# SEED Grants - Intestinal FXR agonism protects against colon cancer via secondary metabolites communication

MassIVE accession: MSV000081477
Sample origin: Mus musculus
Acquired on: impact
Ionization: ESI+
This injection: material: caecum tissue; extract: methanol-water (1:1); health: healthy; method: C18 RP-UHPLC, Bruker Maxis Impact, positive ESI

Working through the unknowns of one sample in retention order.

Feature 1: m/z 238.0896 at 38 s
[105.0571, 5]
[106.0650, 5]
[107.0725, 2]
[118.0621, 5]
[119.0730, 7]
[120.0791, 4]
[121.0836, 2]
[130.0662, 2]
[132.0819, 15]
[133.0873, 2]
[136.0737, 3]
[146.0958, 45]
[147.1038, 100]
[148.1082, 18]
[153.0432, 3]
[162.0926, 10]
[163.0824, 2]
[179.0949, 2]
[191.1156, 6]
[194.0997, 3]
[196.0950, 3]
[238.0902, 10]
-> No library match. Tentative formulas, best first: C12H16NO2S+ (score 0.50, explains 48%). Top candidate: [M+H]+ of C12H15NO2S. Under C12H16NO2S+: assigned ions: 146.0958 C10H12N+, 106.0650 C7H8N+.

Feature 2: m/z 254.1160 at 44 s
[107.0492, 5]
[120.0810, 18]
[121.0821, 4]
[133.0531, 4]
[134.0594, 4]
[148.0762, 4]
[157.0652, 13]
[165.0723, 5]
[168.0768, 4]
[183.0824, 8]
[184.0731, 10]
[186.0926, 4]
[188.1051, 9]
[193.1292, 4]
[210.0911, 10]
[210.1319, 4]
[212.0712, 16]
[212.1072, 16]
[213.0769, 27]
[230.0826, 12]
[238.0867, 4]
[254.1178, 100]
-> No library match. No formula scored well. Fragments with one fitting formula: 120.0810 C8H10N+, 107.0492 C7H7O+.

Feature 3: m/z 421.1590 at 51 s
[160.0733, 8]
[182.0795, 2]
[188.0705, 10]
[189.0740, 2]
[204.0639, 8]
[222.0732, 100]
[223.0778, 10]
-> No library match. No formula scored well.

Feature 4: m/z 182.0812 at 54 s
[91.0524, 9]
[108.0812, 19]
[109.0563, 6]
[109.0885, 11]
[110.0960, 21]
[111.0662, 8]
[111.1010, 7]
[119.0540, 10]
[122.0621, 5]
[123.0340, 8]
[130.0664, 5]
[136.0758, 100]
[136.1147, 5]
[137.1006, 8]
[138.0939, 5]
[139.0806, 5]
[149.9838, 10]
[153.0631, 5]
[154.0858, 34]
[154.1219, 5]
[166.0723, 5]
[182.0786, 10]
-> Ion C9H12NO3+, likely [M+H]+ of C9H11NO3; structure open. Class: Carboxylic acids and derivatives. Confidence 0.83.
Chance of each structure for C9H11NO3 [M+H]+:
- 3-Hydroxyphenylalanine, NC(Cc1cccc(O)c1)C(=O)O 0.10
- 3-oxo-1,2,3a,4,7,7a-hexahydroisoindole-1-carboxylic acid, O=C1NC(C(=O)O)C2CC=CCC12 0.08
- something else 0.82
Peak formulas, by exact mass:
- 108.0812 C7H10N+ (loss of C2H2O3)
- 110.0960 C7H12N+ (loss of C2O3)
- 136.0758 C8H10NO+ (loss of CH2O2)
- 154.0858 C8H12NO2+ (loss of CO)

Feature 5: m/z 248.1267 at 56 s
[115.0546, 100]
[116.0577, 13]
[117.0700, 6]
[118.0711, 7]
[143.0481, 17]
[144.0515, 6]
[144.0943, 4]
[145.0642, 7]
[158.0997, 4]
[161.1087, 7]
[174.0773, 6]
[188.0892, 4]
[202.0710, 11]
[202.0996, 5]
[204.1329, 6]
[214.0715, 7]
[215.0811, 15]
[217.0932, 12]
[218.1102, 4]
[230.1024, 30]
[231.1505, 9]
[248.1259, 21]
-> Best ion formula, uncertain: C14H18NO3+. A better scan would help confirm this. Confidence 0.84.
Peak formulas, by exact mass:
- 115.0546 C9H7+
- 117.0700 C9H9+
- 143.0481 C10H7O+
- 145.0642 C10H9O+
- 248.1259 precursor

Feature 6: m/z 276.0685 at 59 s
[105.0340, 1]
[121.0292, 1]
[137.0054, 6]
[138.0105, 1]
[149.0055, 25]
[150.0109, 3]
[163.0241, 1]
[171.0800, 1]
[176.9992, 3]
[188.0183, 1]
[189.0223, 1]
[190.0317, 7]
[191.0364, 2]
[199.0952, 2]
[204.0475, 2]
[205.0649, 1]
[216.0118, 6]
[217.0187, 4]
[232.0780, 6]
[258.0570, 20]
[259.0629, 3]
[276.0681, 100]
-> Ion C14H14NO3S+, likely [M+H]+ of C14H13NO3S; structure open. Confidence 0.80.
Peak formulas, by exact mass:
- 105.0340 C7H5O+
- 137.0054 C7H5OS+
- 149.0055 C8H5OS+
- 171.0800 C12H11O+
- 190.0317 C10H8NOS+ (loss of C4H6O2)
- 204.0475 C11H10NOS+ (loss of C3H4O2)
- 216.0118 C11H6NO2S+ (loss of C3H8O)
- 217.0187 C11H7NO2S+•
- 232.0780 C13H14NOS+ (loss of CO2)
- 258.0570 C14H12NO2S+ (loss of H2O)
- 276.0681 precursor

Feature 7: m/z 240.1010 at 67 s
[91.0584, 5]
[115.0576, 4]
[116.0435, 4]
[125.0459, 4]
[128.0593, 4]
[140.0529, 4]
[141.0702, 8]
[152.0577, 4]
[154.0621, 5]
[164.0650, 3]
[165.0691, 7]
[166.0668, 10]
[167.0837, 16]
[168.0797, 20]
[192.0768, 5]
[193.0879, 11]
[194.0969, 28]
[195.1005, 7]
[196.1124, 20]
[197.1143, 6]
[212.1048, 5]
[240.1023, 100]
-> Ion C15H14NO2+, likely [M+H]+ of C15H13NO2; structure open. Confidence 0.72.
Peak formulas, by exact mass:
- 141.0702 C11H9+ (loss of C4H5NO2)
- 165.0691 C13H9+ (loss of C2H5NO2)
- 168.0797 C12H10N+ (loss of C3H4O2)
- 193.0879 C14H11N+•
- 194.0969 C14H12N+ (loss of CH2O2)
- 196.1124 C14H14N+ (loss of CO2)
- 240.1023 precursor

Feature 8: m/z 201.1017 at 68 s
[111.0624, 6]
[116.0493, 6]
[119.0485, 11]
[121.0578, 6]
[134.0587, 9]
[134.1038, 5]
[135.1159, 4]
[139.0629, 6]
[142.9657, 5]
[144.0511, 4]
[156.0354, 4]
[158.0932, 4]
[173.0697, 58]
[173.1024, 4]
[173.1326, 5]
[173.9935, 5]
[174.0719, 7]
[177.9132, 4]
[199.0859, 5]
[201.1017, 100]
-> Best ion formula, uncertain: C12H13N2O+. A better scan would help confirm this.

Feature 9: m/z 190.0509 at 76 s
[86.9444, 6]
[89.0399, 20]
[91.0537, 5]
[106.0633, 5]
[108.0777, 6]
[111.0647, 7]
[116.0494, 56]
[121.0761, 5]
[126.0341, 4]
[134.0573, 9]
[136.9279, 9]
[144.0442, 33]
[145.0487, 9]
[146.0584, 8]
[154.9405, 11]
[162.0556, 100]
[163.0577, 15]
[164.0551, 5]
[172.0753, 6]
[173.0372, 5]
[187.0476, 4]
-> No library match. No formula scored well. Losses from the precursor: CO to 162.0556, C2H2O3 to 116.0494. Fragments with one fitting formula: 116.0494 C8H6N+, 91.0537 C7H7+.

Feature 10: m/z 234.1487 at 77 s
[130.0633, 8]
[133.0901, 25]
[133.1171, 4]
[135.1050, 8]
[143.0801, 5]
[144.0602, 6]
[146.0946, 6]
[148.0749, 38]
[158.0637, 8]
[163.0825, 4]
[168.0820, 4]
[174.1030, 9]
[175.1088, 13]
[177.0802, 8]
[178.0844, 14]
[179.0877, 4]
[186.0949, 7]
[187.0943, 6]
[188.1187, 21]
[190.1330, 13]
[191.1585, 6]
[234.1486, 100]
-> Ion formula C14H20NO2+; adduct and structure open.

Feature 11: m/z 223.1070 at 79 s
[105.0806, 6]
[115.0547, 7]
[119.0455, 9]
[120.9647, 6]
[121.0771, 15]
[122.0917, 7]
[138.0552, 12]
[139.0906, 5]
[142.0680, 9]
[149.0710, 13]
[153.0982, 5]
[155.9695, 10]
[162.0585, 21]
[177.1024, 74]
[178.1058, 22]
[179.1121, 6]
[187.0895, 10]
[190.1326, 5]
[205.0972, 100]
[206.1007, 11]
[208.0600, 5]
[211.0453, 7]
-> Ion C11H15N2O3+, likely [M+H]+ of C11H14N2O3; structure open. Confidence 0.84.
Peak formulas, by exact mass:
- 115.0547 C9H7+
- 119.0455 C3H7N2O3+
- 138.0552 C7H8NO2+ (loss of C4H7NO)
- 149.0710 C8H9N2O+ (loss of C3H6O2)
- 177.1024 C10H13N2O+ (loss of CH2O2)
- 205.0972 C11H13N2O2+ (loss of H2O)

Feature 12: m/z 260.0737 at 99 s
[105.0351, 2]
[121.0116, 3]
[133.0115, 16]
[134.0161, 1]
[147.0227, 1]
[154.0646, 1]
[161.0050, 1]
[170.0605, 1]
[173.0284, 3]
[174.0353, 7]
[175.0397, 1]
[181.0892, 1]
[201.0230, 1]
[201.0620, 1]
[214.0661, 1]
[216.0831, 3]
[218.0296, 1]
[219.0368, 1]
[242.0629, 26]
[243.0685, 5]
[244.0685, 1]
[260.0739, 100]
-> Ion C14H14NO2S+, likely [M+H]+ of C14H13NO2S; structure open. A better scan would help confirm this. Confidence 0.76.
Peak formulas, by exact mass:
- 133.0115 C8H5S+
- 161.0050 C9H5OS+ (loss of C5H9NO)
- 170.0605 C11H8NO+ (loss of C3H6OS)
- 173.0284 C10H7NS+•
- 216.0831 C13H14NS+ (loss of CO2)
- 242.0629 C14H12NOS+ (loss of H2O)
- 260.0739 precursor

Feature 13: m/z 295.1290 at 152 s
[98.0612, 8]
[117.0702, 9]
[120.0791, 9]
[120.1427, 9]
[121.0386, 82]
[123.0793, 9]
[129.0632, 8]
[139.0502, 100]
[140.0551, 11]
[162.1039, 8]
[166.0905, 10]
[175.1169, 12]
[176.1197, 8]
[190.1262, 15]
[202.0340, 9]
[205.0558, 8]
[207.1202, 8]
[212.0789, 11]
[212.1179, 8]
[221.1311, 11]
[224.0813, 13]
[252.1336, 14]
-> Ion C14H19N2O5+, likely [M+H]+ of C14H18N2O5; structure open. Confidence 0.73.
Chance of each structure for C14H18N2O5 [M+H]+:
- Glutamylphenylalanine, NC(CCC(=O)NC(Cc1ccccc1)C(=O)O)C(=O)O 0.08
- CCOC(=O)CCC(=O)Nc1ccncc1C(=O)OCC 0.04
- something else 0.88
Peak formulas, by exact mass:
- 117.0702 C9H9+
- 121.0386 C6H5N2O+
- 139.0502 C6H7N2O2+
- 212.0789 C9H12N2O4+•

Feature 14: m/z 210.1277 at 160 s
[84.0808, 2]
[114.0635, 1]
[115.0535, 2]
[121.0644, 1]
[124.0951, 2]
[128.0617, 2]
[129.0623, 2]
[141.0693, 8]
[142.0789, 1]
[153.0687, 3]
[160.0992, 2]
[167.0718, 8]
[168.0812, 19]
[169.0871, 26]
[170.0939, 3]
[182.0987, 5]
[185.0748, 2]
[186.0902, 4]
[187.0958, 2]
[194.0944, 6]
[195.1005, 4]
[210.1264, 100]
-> Ion formula C15H16N+; adduct and structure open. A better scan would help confirm this.

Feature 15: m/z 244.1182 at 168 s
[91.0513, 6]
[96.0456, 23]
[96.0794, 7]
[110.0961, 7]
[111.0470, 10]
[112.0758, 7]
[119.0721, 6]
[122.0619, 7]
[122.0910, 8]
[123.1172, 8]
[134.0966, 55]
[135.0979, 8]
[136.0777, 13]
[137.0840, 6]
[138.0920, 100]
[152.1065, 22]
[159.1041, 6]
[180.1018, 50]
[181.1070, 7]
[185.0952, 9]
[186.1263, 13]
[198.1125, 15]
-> Ion C11H18NO5+, likely [M+H]+ of C11H17NO5; structure open. Confidence 0.84.
Peak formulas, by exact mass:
- 110.0961 C7H12N+
- 112.0758 C6H10NO+
- 123.1172 C9H15+
- 134.0966 C9H12N+
- 138.0920 C8H12NO+
- 152.1065 C9H14NO+ (loss of C2H4O4)
- 180.1018 C10H14NO2+ (loss of CH2O2 + H2O)
- 198.1125 C10H16NO3+ (loss of CH2O2)

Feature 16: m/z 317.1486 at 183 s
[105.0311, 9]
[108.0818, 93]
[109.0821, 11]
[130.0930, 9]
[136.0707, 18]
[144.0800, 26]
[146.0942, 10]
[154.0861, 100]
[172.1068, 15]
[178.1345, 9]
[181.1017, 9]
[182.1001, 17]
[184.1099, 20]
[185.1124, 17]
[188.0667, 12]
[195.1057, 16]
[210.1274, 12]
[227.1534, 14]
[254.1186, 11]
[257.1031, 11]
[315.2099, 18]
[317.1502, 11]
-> Best ion formula, uncertain: C17H21N2O4+. A better scan would help confirm this.

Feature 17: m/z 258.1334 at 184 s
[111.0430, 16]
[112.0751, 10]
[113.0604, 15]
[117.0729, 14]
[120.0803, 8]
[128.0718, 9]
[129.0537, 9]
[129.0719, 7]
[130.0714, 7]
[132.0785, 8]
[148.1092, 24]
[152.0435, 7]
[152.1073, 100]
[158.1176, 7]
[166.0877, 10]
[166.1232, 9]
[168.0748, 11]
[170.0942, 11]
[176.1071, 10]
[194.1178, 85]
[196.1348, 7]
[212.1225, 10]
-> Best ion formula, uncertain: C12H20NO5+. Confidence 0.54.
Peak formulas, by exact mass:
- 111.0430 C6H7O2+
- 112.0751 C6H10NO+
- 113.0604 C6H9O2+
- 120.0803 C8H10N+
- 129.0537 C6H9O3+
- 152.1073 C9H14NO+
- 158.1176 C8H16NO2+
- 166.1232 C10H16NO+ (loss of C2H4O4)
- 176.1071 C11H14NO+ (loss of CH6O4)
- 194.1178 C11H16NO2+ (loss of CH2O2 + H2O)

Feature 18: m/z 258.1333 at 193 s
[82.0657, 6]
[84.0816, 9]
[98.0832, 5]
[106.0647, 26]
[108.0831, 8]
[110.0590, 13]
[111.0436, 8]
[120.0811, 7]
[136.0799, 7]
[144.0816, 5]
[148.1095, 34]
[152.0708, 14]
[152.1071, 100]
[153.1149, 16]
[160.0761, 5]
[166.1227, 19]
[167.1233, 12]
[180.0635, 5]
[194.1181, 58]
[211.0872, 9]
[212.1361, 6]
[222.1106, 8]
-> Ion C12H20NO5+, likely [M+H]+ of C12H19NO5; structure open. Confidence 0.82.
Peak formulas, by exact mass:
- 82.0657 C5H8N+
- 84.0816 C5H10N+
- 106.0647 C7H8N+
- 110.0590 C6H8NO+
- 111.0436 C6H7O2+
- 120.0811 C8H10N+
- 144.0816 C10H10N+
- 152.0708 C8H10NO2+
- 152.1071 C9H14NO+
- 160.0761 C10H10NO+ (loss of C2H10O4)
- 166.1227 C10H16NO+ (loss of C2H4O4)
- 194.1181 C11H16NO2+ (loss of CH2O2 + H2O)

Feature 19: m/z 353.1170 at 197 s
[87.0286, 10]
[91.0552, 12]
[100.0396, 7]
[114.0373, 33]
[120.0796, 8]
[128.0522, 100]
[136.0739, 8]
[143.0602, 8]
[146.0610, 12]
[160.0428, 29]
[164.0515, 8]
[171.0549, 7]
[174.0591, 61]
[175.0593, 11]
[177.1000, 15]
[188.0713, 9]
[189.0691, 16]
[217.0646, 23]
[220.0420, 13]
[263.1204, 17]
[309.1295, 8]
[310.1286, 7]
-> Tentatively Benzylpenicilloic acid, CC1(C)SC(C(NC(=O)Cc2ccccc2)C(=O)O)NC1C(=O)O (C16H20N2O5S, [M+H]+). Class: Carboxylic acids and derivatives. Confidence 0.66.
Chance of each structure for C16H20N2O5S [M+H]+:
- Benzylpenicilloic acid, CC1(C)SC(C(NC(=O)Cc2ccccc2)C(=O)O)NC1C(=O)O 0.66
- CC1(C)C(C(=O)O)N2C(=O)C(NC(=O)Cc3ccccc3)C2[SH]1O 0.07
- something else 0.27
Peak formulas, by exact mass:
- 100.0396 C4H6NO2+
- 114.0373 C5H8NS+
- 128.0522 C6H10NS+
- 143.0602 C9H7N2+
- 160.0428 C6H10NO2S+
- 171.0549 C10H7N2O+
- 174.0591 C7H12NO2S+
- 175.0593 C7H11O5+
- 188.0713 C11H10NO2+
- 217.0646 C8H13N2O3S+
- 220.0420 C11H10NO2S+
- 263.1204 C14H19N2OS+ (loss of C2H2O4)

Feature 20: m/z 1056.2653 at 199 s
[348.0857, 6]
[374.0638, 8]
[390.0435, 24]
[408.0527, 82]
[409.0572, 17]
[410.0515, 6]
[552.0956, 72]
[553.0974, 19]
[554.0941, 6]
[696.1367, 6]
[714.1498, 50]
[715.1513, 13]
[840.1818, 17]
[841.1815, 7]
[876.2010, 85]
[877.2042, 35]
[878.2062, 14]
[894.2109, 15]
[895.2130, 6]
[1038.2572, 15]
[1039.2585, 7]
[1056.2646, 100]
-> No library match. No formula scored well. Losses from the precursor: H2O to 1038.2572, C6H10O5 to 894.2109, C6H12O6 to 876.2010.

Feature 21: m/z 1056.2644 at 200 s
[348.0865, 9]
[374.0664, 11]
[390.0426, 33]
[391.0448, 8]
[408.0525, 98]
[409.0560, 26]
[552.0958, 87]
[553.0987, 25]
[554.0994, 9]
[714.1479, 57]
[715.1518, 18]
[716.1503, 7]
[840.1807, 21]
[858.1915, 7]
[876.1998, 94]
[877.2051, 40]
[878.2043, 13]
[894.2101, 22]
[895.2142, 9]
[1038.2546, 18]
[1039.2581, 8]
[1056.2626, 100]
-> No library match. No formula scored well. Losses from the precursor: H2O to 1038.2546, C6H10O5 to 894.2101, C6H12O6 to 876.1998.

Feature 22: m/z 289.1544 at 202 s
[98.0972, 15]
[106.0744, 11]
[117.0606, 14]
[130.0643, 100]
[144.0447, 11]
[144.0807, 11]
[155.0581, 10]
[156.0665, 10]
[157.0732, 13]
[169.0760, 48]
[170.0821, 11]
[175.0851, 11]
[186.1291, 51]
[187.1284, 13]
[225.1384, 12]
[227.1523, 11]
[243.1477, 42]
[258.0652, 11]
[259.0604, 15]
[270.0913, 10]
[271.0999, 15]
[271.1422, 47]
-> Ion C16H21N2O3+, likely [M+H]+ of C16H20N2O3; structure open. A better scan would help confirm this. Confidence 0.85.
Chance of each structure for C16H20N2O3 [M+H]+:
- 2-[(2-indol-1-ylacetyl)amino]-4-methylpentanoic acid, CC(C)CC(NC(=O)Cn1ccc2ccccc21)C(=O)O 0.13
- Indole-3-acetyl-L-leucine, CC(C)CC(NC(=O)Cc1c[nH]c2ccccc12)C(=O)O 0.04
- 2-(3-indol-1-ylpropanoylamino)-3-methylbutanoic acid, CC(C)C(NC(=O)CCn1ccc2ccccc21)C(=O)O 0.03
- N-(2-methylbutanoyl)-tryptophan, CCC(C)C(=O)NC(Cc1c[nH]c2ccccc12)C(=O)O 0.03
- something else 0.77
Peak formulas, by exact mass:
- 98.0972 C6H12N+
- 130.0643 C9H8N+
- 144.0447 C9H6NO+
- 144.0807 C10H10N+
- 169.0760 C11H9N2+
- 225.1384 C15H17N2+ (loss of CH2O2 + H2O)
- 243.1477 C15H19N2O+ (loss of CH2O2)
